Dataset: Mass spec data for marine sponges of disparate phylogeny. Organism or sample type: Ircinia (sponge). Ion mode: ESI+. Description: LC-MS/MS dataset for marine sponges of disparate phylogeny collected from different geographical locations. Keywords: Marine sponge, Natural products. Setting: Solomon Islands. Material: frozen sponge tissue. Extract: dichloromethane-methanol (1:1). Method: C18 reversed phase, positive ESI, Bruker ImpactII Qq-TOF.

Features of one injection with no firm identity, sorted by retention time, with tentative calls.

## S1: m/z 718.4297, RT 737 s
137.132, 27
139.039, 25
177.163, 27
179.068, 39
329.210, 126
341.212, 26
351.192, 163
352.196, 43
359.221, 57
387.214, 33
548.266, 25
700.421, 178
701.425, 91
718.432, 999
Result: Precursor loses H2O to 700.421.

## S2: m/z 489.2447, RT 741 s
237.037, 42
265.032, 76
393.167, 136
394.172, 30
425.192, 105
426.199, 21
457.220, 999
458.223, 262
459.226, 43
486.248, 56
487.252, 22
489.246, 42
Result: Precursor loses CH4O to 457.220. Formula candidates: C25H38NaO8+ (83% of fragment height).

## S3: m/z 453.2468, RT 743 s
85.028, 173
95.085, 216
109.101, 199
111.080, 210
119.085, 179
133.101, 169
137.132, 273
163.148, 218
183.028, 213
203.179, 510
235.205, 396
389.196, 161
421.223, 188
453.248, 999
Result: Fragments: 235.205 C16H27O+, 203.179 C15H23+, 183.028 C8H7O5+, 163.148 C12H19+, 111.080 C7H11O+, 95.085 C7H11+. C24H37O8+; most likely C24H36O8 as [M+H]+. No structure assigned. Confidence 0.81.

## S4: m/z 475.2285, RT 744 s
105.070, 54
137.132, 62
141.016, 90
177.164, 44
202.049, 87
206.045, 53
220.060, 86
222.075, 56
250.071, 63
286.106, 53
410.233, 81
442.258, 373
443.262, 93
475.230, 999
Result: Ion formula probably C24H36NaO8+. Another ion of the same compound would help confirm this.

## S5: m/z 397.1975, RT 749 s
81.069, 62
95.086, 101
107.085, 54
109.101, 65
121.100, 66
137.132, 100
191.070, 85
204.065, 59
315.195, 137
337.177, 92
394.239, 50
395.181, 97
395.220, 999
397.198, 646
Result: Ion formula probably C22H30NaO5+.

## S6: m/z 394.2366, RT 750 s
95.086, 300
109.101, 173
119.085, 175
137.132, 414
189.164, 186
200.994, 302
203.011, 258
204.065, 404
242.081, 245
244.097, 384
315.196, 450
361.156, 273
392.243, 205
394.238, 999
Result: Small ions: 119.085 C9H11+, 109.101 C8H13+, 95.086 C7H11+.

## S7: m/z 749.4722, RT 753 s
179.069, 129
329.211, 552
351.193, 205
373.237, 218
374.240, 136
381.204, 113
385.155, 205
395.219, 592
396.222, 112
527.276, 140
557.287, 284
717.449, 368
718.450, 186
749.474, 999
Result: Precursor loses CH4O to 717.449.

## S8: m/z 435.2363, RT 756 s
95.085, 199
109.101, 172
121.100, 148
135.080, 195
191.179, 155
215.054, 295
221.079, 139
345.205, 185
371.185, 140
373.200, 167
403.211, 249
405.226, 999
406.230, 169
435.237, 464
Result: Precursor loses CH2O to 405.226, CH4O to 403.211. Small ions: 109.101 C8H13+, 95.085 C7H11+. Formula candidates: C24H35O7+ (95% of fragment height).
